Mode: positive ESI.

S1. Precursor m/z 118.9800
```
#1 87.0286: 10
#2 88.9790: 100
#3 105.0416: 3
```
Likely inorganic or metal-containing ion. Estimated probability 0.65. Eluted at 9.7 min.

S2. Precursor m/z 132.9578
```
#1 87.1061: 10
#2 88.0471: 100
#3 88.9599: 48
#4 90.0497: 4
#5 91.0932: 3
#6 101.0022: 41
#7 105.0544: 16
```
Likely inorganic or metal-containing ion. A better scan would help confirm this. Estimated probability 0.73. Eluted at 9.7 min.

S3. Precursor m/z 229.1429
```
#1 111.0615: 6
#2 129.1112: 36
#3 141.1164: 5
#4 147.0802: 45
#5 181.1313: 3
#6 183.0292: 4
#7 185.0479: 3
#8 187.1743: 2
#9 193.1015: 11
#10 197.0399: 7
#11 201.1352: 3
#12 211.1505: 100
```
Best ion formula, uncertain: C12H21O4+. A better scan would help confirm this. Much of the strong signal is not assigned to this ion. Eluted at 9.7 min.

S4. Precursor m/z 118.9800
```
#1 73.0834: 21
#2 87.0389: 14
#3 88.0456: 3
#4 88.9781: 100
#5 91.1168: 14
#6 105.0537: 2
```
Likely inorganic or metal-containing ion. A better scan would help confirm this. Estimated probability 0.78. Eluted at 9.7 min.

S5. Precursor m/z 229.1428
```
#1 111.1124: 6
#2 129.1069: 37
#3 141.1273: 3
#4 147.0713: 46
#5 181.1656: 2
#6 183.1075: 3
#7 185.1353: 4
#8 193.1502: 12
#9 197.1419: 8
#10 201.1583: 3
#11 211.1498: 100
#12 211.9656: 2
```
Best ion formula, uncertain: C12H21O4+. A better scan would help confirm this. Much of the strong signal is not assigned to this ion. Eluted at 9.7 min.

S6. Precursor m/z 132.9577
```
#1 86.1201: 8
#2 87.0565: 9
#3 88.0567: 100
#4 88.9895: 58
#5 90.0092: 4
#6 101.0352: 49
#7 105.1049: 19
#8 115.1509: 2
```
Likely inorganic or metal-containing ion. A better scan would help confirm this. Estimated probability 0.64. Eluted at 9.7 min.

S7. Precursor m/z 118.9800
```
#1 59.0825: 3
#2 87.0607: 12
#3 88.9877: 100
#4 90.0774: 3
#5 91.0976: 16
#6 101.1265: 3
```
Likely inorganic or metal-containing ion. A better scan would help confirm this. Estimated probability 0.78. Eluted at 9.7 min.

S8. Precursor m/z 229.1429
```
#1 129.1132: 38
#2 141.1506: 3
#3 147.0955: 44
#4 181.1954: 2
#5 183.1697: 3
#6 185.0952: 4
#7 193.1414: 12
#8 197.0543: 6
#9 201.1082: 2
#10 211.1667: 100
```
The ion is C12H21O4+. A better scan would help confirm this. Much of the strong signal is not assigned to this ion. Eluted at 9.7 min.

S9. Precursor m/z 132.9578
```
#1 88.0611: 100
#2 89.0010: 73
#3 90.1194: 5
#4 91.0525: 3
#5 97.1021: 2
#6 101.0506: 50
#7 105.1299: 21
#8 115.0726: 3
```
Likely inorganic or metal-containing ion. A better scan would help confirm this. Estimated probability 0.68. Eluted at 9.7 min.

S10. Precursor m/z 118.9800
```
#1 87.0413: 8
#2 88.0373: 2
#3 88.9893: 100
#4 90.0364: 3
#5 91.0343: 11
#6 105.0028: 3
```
Likely inorganic or metal-containing ion. A better scan would help confirm this. Estimated probability 0.78. Eluted at 9.7 min.

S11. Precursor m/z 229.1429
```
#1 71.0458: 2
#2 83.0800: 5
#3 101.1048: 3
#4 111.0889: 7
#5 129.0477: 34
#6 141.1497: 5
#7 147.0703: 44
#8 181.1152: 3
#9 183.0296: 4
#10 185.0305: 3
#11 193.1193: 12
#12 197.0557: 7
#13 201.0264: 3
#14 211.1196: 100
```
Best ion formula, uncertain: C12H21O4+. A better scan would help confirm this. Much of the strong signal is not assigned to this ion. Eluted at 9.7 min.

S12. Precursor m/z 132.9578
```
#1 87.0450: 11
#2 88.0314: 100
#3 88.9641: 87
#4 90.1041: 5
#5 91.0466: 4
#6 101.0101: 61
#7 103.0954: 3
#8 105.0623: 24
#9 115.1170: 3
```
Likely inorganic or metal-containing ion. A better scan would help confirm this. Estimated probability 0.73. Eluted at 9.7 min.

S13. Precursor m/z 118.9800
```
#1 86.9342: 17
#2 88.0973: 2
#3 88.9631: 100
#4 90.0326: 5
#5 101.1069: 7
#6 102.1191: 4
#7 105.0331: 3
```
Likely inorganic or metal-containing ion. A better scan would help confirm this. Estimated probability 0.78. Eluted at 9.7 min.

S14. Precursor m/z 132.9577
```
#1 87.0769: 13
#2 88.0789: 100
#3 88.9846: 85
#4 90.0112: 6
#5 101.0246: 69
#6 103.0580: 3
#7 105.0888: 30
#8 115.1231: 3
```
Likely inorganic or metal-containing ion. A better scan would help confirm this. Estimated probability 0.67. Eluted at 9.7 min.

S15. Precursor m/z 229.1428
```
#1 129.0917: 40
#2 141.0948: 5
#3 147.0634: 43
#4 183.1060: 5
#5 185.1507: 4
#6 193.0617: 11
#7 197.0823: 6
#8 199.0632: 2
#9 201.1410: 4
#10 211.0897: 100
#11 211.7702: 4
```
Best ion formula, uncertain: C12H21O4+. A better scan would help confirm this. Much of the strong signal is not assigned to this ion. Eluted at 9.7 min.

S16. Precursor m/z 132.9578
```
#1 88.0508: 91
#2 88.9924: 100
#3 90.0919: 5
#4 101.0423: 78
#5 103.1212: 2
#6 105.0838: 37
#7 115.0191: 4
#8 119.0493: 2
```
Likely inorganic or metal-containing ion. A better scan would help confirm this. Estimated probability 0.67. Eluted at 9.8 min.

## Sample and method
Mass spectrometer: LTQ Orbitrap Velos (Thermo Scientific)
Sample: run type: pooled QC
Project: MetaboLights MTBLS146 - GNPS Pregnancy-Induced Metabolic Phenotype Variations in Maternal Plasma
